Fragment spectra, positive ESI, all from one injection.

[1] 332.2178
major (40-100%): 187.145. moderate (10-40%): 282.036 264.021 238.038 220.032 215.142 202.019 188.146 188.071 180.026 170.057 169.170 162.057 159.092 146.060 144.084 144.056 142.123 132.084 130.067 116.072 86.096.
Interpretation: Ion formula probably C15H30N3O5+. Eluted at 2.0 min.
Ranked candidates for C15H29N3O5 [M+H]+: 0.07 Marimastat, CNC(=O)C(NC(=O)C(CC(C)C)C(O)C(=O)NO)C(C)(C)C; 0.03 Thr-Ile-Val, CCC(C)C(NC(=O)C(N)C(C)O)C(=O)NC(C(=O)O)C(C)C; 0.03 Val-Leu-Thr, CC(C)CC(NC(=O)C(N)C(C)C)C(=O)NC(C(=O)O)C(C)O; 0.03 Thr-Leu-Val, CC(C)CC(NC(=O)C(N)C(C)O)C(=O)NC(C(=O)O)C(C)C; 0.84 none of these
Peaks: 187.145: C9H19N2O2+; 170.057: C6H8N3O3+; 169.170: C10H21N2+; 159.092: C10H11N2+; 146.060: C9H8NO+; 144.056: C8H6N3+; 142.123: C8H16NO+; 116.072: C5H10NO2+; 86.096: C5H12N+

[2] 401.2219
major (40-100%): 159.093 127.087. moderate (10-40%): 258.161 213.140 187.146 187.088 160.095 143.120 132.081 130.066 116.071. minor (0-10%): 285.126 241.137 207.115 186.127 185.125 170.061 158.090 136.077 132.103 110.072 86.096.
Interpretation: [M+H]+ of C21H28N4O4; a weak lead is CC(C)C(NC(=O)C(N)Cc1c[nH]c2ccccc12)C(=O)N1CCCC1C(=O)O or something close to it. Likely class: Carboxylic acids and derivatives. Eluted at 3.1 min.
Ranked candidates for C21H28N4O4 [M+H]+: 0.70 CC(C)C(NC(=O)C(N)Cc1c[nH]c2ccccc12)C(=O)N1CCCC1C(=O)O; 0.30 none of these
Peaks: 258.161: C15H20N3O+; 213.140: C14H17N2+; 207.115: C16H15+; 186.127: C13H16N+; 170.061: C11H8NO+; 159.093: C10H11N2+; 136.077: C8H10NO+; 132.103: C6H14NO2+; 132.081: C9H10N+; 130.066: C9H8N+; 127.087: C6H11N2O+; 116.071: C5H10NO2+; 86.096: C5H12N+

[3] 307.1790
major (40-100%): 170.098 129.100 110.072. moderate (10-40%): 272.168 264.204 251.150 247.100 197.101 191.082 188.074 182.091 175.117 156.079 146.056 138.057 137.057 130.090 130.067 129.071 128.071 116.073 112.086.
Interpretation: Fragments with one fitting formula: 129.071 C10H9+, 128.071 C6H10NO2+. No confident formula. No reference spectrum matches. Eluted at 2.3 min.

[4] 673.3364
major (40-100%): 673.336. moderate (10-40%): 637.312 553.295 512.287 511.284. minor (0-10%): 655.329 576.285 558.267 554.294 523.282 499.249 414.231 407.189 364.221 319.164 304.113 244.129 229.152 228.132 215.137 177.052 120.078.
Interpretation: Precursor loses H2O to 655.329, 2 H2O to 637.312, C6H10O5 to 511.284. No confident formula. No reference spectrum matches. Eluted at 3.8 min.

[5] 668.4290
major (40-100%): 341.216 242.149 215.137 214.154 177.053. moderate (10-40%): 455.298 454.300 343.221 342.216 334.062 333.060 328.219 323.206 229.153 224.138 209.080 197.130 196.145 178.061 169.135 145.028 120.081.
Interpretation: Fragments with one fitting formula: 169.135 C9H17N2O+, 120.081 C8H10N+. No confident formula. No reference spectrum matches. Eluted at 3.9 min.

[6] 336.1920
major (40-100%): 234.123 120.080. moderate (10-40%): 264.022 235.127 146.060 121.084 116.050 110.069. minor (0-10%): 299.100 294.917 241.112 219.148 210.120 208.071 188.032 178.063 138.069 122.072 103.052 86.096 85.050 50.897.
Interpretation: C17H26N3O4+; most likely C17H25N3O4 as [M+H]+. No structure assigned. Eluted at 2.1 min.
Ranked candidates for C17H25N3O4 [M+H]+: 0.14 Phe-Ala-Val, CC(NC(=O)C(N)Cc1ccccc1)C(=O)NC(C(=O)O)C(C)C; 0.06 Phe-Val-Ala, CC(NC(=O)C(NC(=O)C(N)Cc1ccccc1)C(C)C)C(=O)O; 0.06 Phe-Gly-Leu, CC(C)CC(NC(=O)CNC(=O)C(N)Cc1ccccc1)C(=O)O; 0.05 Phe-Leu-Gly, CC(C)CC(NC(=O)C(N)Cc1ccccc1)C(=O)NCC(=O)O; 0.05 Phe-Gly-Ile, CCC(C)C(NC(=O)CNC(=O)C(N)Cc1ccccc1)C(=O)O; 0.64 none of these
Peaks: 234.123: C12H16N3O2+; 219.148: C13H19N2O+; 208.071: C9H10N3O3+; 146.060: C9H8NO+; 122.072: C6H8N3+; 120.080: C8H10N+; 116.050: C8H6N+; 86.096: C5H12N+

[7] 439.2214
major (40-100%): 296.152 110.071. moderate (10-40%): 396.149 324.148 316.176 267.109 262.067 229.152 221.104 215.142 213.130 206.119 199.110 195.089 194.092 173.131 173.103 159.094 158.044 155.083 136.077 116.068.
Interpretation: Fragments with one fitting formula: 136.077 C8H10NO+. No confident formula. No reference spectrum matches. Eluted at 2.2 min.

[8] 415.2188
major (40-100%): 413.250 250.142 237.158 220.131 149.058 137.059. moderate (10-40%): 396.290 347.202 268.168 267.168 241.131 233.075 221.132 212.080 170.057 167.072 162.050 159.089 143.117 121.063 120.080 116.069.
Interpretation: Fragments with one fitting formula: 116.069 C5H10NO2+. No confident formula. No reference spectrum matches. Eluted at 3.8 min.

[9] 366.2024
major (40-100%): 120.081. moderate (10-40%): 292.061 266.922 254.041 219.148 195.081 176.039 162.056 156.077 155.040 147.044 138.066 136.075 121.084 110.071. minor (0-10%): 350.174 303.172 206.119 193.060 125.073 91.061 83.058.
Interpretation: Ion formula probably C18H28N3O5+. Eluted at 2.1 min.
Peaks: 303.172: C17H23N2O3+ loss of CH5NO2; 219.148: C13H19N2O+; 195.081: C14H11O+; 193.060: C9H9N2O3+; 162.056: C9H8NO2+; 156.077: C6H10N3O2+; 147.044: C9H7O2+; 138.066: C6H8N3O+; 136.075: C8H10NO+; 120.081: C8H10N+; 110.071: C5H8N3+

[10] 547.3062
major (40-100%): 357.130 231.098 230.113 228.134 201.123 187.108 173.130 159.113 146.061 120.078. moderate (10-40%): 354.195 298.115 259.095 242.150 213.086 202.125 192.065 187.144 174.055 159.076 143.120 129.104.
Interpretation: Ion formula probably C26H47N2O8S+. The call may need more than this one scan. Eluted at 2.6 min.
Peaks: 354.195: C15H32NO6S+; 231.098: C9H15N2O5+; 213.086: C9H13N2O4+; 201.123: C9H17N2O3+; 192.065: C10H10NO3+; 187.144: C9H19N2O2+; 187.108: C8H15N2O3+; 174.055: C10H8NO2+; 173.130: C8H17N2O2+; 159.113: C7H15N2O2+; 159.076: C6H11N2O3+; 146.061: C9H8NO+

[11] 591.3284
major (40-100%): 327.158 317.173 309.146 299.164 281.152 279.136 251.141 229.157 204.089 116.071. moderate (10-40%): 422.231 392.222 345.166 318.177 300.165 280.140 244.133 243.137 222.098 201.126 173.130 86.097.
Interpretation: C26H47N4O11+; most likely C26H46N4O11 as [M+H]+. No structure assigned. Eluted at 3.3 min.
Peaks: 345.166: C15H25N2O7+; 327.158: C15H23N2O6+; 299.164: C19H23O3+; 244.133: C15H18NO2+; 243.137: C16H19O2+; 222.098: C8H16NO6+; 116.071: C5H10NO2+; 86.097: C5H12N+

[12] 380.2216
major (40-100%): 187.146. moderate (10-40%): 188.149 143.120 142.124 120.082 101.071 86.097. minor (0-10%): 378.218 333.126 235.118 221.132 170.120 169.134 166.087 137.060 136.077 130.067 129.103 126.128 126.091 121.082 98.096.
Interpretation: Ion formula C19H30N3O5+; adduct and structure open. Much of the strong signal is not assigned to this ion. Eluted at 3.2 min.

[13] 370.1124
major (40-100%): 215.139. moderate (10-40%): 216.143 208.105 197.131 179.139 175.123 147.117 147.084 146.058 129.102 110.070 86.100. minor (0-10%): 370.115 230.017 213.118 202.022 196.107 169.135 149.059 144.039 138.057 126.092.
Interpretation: Fragments with one fitting formula: 147.117 C11H15+, 126.092 C7H12NO+. No confident formula. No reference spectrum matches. Eluted at 2.4 min.

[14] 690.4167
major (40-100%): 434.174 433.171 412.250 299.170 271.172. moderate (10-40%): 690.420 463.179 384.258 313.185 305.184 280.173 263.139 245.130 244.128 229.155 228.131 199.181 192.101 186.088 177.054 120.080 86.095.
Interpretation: Fragments with one fitting formula: 120.080 C8H10N+, 86.095 C5H12N+. No confident formula. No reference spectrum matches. Eluted at 4.0 min.

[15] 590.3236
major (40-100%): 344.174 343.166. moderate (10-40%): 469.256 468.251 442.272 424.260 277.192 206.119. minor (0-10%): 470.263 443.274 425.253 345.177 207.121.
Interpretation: C34H44N3O6+; most likely C34H43N3O6 as [M+H]+. No structure assigned. A better scan would help confirm this. Eluted at 4.2 min.
Ranked candidates for C34H43N3O6 [M+H]+: 0.14 O=C(CCc1ccc(O)cc1)NCCCCN(CCCNC(=O)CCc1ccc(O)cc1)C(=O)CCc1ccc(O)cc1 (in silico); 0.86 none of these
Peaks: 469.256: C28H37O6+; 344.174: C22H22N3O+; 277.192: C16H25N2O2+; 206.119: C12H16NO2+

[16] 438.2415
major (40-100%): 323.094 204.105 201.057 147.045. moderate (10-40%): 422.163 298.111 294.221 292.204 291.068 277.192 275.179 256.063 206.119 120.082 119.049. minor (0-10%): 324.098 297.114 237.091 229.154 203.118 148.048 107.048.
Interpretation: Ion formula probably C25H32N3O4+. A better scan would help confirm this. Eluted at 3.3 min.

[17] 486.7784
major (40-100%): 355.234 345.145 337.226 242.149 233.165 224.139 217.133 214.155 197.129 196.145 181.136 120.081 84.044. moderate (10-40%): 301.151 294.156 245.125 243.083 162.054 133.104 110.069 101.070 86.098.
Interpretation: Fragments with one fitting formula: 120.081 C8H10N+, 101.070 C4H9N2O+, 84.044 C4H6NO+. No confident formula. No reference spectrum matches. Eluted at 4.1 min.

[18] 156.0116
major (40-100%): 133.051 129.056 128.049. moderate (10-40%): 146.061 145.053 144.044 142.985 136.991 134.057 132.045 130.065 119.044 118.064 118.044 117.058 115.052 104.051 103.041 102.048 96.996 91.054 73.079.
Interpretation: No confident formula. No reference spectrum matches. Eluted at 2.7 min.

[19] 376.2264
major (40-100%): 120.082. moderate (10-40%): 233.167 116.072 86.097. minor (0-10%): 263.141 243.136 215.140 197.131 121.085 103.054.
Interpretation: [M+H]+ of C20H29N3O4; a weak lead is Leu-Phe-Pro, CC(C)CC(N)C(=O)NC(Cc1ccccc1)C(=O)N1CCCC1C(=O)O or something close to it. Eluted at 3.1 min.
Ranked candidates for C20H29N3O4 [M+H]+: 0.25 Leu-Phe-Pro, CC(C)CC(N)C(=O)NC(Cc1ccccc1)C(=O)N1CCCC1C(=O)O; 0.09 Ile-Phe-Pro, CCC(C)C(N)C(=O)NC(Cc1ccccc1)C(=O)N1CCCC1C(=O)O; 0.04 Phe-Leu-Pro, CC(C)CC(NC(=O)C(N)Cc1ccccc1)C(=O)N1CCCC1C(=O)O; 0.04 Phe-Ile-Pro, CCC(C)C(NC(=O)C(N)Cc1ccccc1)C(=O)N1CCCC1C(=O)O; 0.58 none of these
Peaks: 215.140: C10H19N2O3+; 197.131: C15H17+; 120.082: C8H10N+; 116.072: C5H10NO2+; 103.054: C8H7+; 86.097: C5H12N+

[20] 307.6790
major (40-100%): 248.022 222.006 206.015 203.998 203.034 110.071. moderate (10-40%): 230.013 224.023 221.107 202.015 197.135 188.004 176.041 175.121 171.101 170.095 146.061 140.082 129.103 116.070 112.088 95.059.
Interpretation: No confident formula. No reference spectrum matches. Eluted at 2.5 min.

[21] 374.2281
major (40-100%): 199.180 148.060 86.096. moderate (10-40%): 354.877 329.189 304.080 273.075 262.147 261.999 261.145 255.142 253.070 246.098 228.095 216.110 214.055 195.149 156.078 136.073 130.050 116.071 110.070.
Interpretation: Ion formula probably C17H32N3O6+. Eluted at 2.1 min.
Ranked candidates for C17H31N3O6 [M+H]+: 0.21 Leu-Leu-Glu, CC(C)CC(N)C(=O)NC(CC(C)C)C(=O)NC(CCC(=O)O)C(=O)O; 0.06 Ile-Ile-Glu, CCC(C)C(N)C(=O)NC(C(=O)NC(CCC(=O)O)C(=O)O)C(C)CC; 0.05 Ile-Leu-Glu, CCC(C)C(N)C(=O)NC(CC(C)C)C(=O)NC(CCC(=O)O)C(=O)O; 0.03 Leu-Ile-Glu, CCC(C)C(NC(=O)C(N)CC(C)C)C(=O)NC(CCC(=O)O)C(=O)O; 0.65 none of these
Peaks: 261.145: C11H21N2O5+; 246.098: C10H16NO6+; 199.180: C11H23N2O+; 195.149: C11H19N2O+; 156.078: C6H10N3O2+; 148.060: C5H10NO4+; 130.050: C5H8NO3+; 116.071: C5H10NO2+; 110.070: C5H8N3+; 86.096: C5H12N+

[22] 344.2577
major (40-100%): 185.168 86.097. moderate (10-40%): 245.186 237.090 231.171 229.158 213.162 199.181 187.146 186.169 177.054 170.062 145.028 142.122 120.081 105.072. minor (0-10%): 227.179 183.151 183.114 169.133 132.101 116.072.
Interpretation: Fragments with one fitting formula: 120.081 C8H10N+, 116.072 C5H10NO2+, 86.097 C5H12N+. No confident formula. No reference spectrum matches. Eluted at 3.1 min.

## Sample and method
Species: Mus musculus
Acquired on: maXis
Method: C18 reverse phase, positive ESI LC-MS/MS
Time: day after treatment: d14
Treatment: pHMO in drinking water
Treatment stage: Post-treatment
Material: feces
